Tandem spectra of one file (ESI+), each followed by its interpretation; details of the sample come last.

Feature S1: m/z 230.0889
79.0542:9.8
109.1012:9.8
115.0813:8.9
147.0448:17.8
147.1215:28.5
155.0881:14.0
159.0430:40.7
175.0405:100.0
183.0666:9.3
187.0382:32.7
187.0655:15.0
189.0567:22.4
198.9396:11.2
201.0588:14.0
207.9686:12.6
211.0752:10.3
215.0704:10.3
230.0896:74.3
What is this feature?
Ion formula C14H13O3+; adduct and structure open. What was isolated is the M+1 isotope of that ion. Elutes at 4.3 min.

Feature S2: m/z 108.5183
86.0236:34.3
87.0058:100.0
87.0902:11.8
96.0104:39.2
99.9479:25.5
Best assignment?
Unassigned. Elutes at 6.4 min.

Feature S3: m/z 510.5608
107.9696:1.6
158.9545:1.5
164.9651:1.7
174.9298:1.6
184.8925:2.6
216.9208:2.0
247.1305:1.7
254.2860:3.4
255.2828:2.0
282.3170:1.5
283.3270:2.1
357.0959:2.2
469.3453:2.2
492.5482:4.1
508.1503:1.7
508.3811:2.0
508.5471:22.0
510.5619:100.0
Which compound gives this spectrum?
Best ion formula, uncertain: C34H72NO+. Elutes at 13.6 min.

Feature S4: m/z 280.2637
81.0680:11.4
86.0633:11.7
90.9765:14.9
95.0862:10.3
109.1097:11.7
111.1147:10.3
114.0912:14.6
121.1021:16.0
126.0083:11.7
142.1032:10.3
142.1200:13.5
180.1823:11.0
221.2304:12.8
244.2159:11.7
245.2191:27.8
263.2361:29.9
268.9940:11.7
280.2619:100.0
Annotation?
Best ion formula, uncertain: C18H34NO+. Elutes at 6.9 min.

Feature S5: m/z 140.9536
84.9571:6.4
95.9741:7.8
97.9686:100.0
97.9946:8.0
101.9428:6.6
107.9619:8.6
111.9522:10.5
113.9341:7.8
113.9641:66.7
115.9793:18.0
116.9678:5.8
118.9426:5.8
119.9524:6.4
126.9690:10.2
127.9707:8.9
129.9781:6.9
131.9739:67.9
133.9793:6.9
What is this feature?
Likely inorganic or metal-containing ion. Estimated probability 0.80. Elutes at 15.0 min.

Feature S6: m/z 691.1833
175.0406:8.3
177.0553:20.5 C10H9O3+
177.0859:8.3
207.0652:100.0 C11H11O4+
281.1274:9.2
295.0594:8.6
315.0976:9.2 C19H16NaO3+
369.1126:8.3
384.2234:11.0
385.0305:8.9
539.2545:9.2
553.1290:8.3
570.0068:8.3
579.1589:12.8 C23H31O17+ (loss of C7H5Na)
593.1956:8.9
631.1791:11.6
671.1890:9.5
688.3004:8.3
Best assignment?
Best ion formula, uncertain: C30H36NaO17+. Estimated probability 0.60. Elutes at 3.5 min.

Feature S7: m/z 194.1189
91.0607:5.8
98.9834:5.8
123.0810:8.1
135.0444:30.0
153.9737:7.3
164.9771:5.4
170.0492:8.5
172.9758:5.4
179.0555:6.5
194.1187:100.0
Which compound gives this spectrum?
Losses from the precursor: C3H9N to 135.0444. Formula candidates: C11H16NO2+ (score 0.12, explains 32%). Elutes at 6.4 min.

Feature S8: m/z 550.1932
147.0487:4.7
175.0380:22.1 C10H7O3+
179.0705:9.7 C10H11O3+
207.0656:100.0 C11H11O4+
208.0706:11.1
301.0728:52.3
302.0909:5.7
351.1012:6.6
369.1204:25.5
515.1562:5.9 C26H27O11+ (loss of H2O + NH3)
526.5024:4.1
547.3318:4.4
Identity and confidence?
Best ion formula, uncertain: C26H32NO12+. Estimated probability 0.79. Elutes at 3.3 min.

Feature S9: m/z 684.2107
147.0429:11.5 C9H7O2+
147.0644:12.4 C6H11O4+
153.0177:11.2 C7H5O4+
175.0404:12.6 C10H7O3+
207.0616:8.0
266.1055:8.1
271.0641:8.0 C8H15O10+
273.0772:100.0 C15H13O5+
274.0808:23.9
287.0521:10.8 C15H11O6+
301.0739:6.4 C9H17O11+
302.0516:7.0 C11H12NO9+
325.2860:7.0
351.1201:6.2 C21H19O5+
377.0882:6.2 C18H17O9+
401.1575:6.1 C22H25O7+
521.1292:7.5 C24H25O13+ (loss of C6H13NO4)
681.1693:8.8
What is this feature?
Best ion formula, uncertain: C30H38NO17+. Estimated probability 0.59. Elutes at 2.9 min.
Structure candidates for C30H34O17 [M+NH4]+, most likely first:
6''-O-Malonylnaringin, CC1OC(OC2C(Oc3cc(O)c4c(c3)OC(c3ccc(O)cc3)CC4=O)OC(COC(=O)CC(=O)O)C(O)C2O)C(O)C(O)C1O: 19%
none of these: 81%

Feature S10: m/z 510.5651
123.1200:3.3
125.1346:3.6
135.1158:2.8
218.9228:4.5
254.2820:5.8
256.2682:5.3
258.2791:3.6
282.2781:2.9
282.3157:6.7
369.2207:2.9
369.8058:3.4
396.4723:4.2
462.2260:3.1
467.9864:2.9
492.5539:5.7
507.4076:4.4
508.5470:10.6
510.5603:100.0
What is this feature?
Losses from the precursor: H2O to 492.5539. Formula candidates: C34H72NO+ (score 0.33, explains 35%). Elutes at 12.4 min.

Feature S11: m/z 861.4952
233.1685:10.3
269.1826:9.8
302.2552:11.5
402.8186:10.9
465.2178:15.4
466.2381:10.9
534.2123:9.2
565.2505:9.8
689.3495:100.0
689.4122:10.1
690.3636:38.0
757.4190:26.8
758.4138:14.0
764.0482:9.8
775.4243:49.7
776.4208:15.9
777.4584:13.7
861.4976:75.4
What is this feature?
Not annotated. Elutes at 8.9 min.

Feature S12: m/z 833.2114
85.0260:6.9 C2H6NaO2+
177.0548:6.2 C10H9O3+
236.7541:6.0
317.0814:6.0
341.1227:5.7
377.1099:12.2 C15H21O11+
389.1597:6.4
395.1531:7.3
399.2314:6.4
477.2707:8.2
541.1708:5.7
561.1481:6.0
629.2097:5.9
667.1660:8.6
739.1353:5.7
789.2208:7.2 C35H42NaO19+ (loss of CO2)
831.3433:6.7
833.2103:100.0 C36H42NaO21+ (precursor)
Identity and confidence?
Ion C36H42NaO21+, likely [M+Na]+ of C36H42O21; structure open. This ion alone may not settle the call. Estimated probability 0.77. Elutes at 3.4 min.

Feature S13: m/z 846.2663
105.0194:9.3 C3H5O4+
147.0652:9.3 C6H11O4+
153.0197:16.4
159.0300:14.7 C6H7O5+
181.0488:14.7 C9H9O4+
203.1575:8.3
255.0661:8.6 C15H11O4+
270.0543:8.3
273.0740:100.0 C15H13O5+
287.0584:15.2 C8H15O11+
327.0277:9.3
417.0734:8.3
435.1343:9.0
521.1374:32.3
534.4873:8.3
639.1584:9.3
667.1856:45.4 C30H35O17+ (loss of C6H13NO5)
807.9977:15.4
Annotation?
Best ion formula, uncertain: C36H48NO22+. Estimated probability 0.84. Elutes at 2.5 min.

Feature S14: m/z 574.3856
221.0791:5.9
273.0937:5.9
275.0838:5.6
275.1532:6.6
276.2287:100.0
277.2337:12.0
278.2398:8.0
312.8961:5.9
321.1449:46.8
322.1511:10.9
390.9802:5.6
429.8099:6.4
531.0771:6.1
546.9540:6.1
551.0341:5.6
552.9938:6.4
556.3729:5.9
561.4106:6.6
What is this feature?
Formula candidates: C32H52N3O6+ (score 0.16, explains 61%). Elutes at 8.3 min.

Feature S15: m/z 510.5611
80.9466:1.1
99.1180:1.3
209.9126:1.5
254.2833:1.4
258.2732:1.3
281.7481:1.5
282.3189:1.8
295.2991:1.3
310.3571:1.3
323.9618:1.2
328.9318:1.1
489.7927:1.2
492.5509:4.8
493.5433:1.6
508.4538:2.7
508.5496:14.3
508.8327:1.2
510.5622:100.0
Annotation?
Best ion formula, uncertain: C34H72NO+. Elutes at 13.0 min.

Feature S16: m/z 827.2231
146.0519:5.1
147.0667:4.1
207.0651:6.3 C11H11O4+
271.0605:100.0 C15H11O5+
272.0660:15.2
273.0665:4.3
311.0050:4.9 C12H7O10+
430.0376:4.6
433.1139:25.0 C21H21O10+
434.1124:7.0
519.2073:4.4 C23H35O13+
827.2207:27.1 C36H43O22+ (precursor)
Which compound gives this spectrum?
Ion C36H43O22+, likely [M+H]+ of C36H42O22; structure open. Estimated probability 0.75. Elutes at 2.5 min.

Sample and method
Source: Citrus sinensis
Instrument: maXis 4G
Preparation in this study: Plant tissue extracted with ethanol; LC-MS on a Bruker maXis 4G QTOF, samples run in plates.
Sample: material: Leaf; strain: Ruby Red; genotype: rootstock: 897 (Cleo x Flying Dragon Trifoliate); hlb disease rating: 4; health: Sick
Data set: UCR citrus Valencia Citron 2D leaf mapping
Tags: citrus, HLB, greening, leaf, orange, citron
